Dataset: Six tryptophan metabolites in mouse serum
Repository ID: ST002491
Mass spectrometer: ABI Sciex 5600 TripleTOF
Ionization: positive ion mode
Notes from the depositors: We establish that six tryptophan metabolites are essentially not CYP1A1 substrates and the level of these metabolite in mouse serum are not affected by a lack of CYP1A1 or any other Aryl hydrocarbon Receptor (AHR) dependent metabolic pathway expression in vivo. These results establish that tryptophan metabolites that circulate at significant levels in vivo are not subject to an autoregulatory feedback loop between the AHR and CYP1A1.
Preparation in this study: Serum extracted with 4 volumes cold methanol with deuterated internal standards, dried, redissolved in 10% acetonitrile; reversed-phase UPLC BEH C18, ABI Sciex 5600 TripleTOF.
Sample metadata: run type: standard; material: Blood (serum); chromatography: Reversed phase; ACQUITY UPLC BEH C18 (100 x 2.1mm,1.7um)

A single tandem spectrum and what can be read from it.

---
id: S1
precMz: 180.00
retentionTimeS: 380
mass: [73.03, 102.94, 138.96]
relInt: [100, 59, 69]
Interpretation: Likely inorganic or metal-containing ion. This scan alone may not settle the call. (p = 0.78)
